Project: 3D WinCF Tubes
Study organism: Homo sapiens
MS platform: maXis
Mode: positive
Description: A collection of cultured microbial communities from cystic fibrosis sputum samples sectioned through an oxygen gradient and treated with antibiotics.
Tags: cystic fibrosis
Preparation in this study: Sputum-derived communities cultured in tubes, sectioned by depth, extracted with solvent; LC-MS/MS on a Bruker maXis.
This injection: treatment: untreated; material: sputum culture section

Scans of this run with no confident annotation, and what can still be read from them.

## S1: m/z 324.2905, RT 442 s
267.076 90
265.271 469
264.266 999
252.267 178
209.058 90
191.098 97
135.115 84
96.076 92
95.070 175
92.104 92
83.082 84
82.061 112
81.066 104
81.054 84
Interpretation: The ion is C20H38NO2+. Estimated probability 0.97.
Peaks: 264.266 C18H34N+; 252.267 C17H34N+; 135.115 C10H15+

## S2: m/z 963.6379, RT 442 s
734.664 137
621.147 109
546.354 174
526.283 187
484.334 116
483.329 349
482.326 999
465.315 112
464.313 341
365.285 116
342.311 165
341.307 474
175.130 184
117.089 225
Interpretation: Best ion formula, uncertain: C46H97N2O14P2+. A better scan would help confirm this. Estimated probability 0.71.

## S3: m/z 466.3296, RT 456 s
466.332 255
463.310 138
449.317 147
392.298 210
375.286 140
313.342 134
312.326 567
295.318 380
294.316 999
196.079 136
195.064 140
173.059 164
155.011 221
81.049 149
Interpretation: Tentatively the lipid LPE O-18:1 (C23H48NO6P, [M+H]+).

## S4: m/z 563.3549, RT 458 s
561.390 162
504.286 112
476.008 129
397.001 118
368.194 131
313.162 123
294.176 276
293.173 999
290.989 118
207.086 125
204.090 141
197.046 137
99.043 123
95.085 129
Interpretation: Best ion formula, uncertain: C30H52NaO8+.

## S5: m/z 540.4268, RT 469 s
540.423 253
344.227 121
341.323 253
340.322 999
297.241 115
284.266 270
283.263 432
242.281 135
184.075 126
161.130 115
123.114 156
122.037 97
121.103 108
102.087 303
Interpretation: Best ion formula, uncertain: C31H58NO6+. Estimated probability 0.57.
Peaks: 540.423 C31H58NO6+ precursor; 340.322 C21H42NO2+; 297.241 C18H33O3+; 283.263 C18H35O2+

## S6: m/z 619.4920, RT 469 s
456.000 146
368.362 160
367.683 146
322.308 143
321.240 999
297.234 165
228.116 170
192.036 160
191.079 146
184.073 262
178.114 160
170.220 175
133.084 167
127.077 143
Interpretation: Best ion formula, uncertain: C36H68NaO6+. A better scan would help confirm this.

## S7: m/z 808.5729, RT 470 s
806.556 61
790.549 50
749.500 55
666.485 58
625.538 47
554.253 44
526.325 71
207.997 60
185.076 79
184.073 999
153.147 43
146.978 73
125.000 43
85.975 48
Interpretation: Likely formula C42H82NO11P ([M+H]+, ion C42H83NO11P+). Estimated probability 0.74.
Peaks: 749.500 C39H74O11P+; 625.538 C38H73O6+; 125.000 C2H6O4P+
Chance of each structure: CCCCCCCCCCCCCCCC(=O)OCC(COP(=O)([O-])OCC[N+](C)(C)C)OC(=O)CCCCCCCC1OOC(CCCCCCCC)O1 as [M+H]+ 38%; CCCCCCCCCCCCCCCC(=O)OCC(COP(=O)(O)OCC[N+](C)(C)C)OC(=O)CCCCCCCC1OOOC1CCCCCCCC as [M]+ 12%; something else 50%

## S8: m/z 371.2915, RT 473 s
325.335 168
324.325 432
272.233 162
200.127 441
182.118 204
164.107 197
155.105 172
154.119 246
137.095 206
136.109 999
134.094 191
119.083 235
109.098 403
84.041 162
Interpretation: Best ion formula, uncertain: C20H39N2O4+. Much of the strong signal is not assigned to this ion.
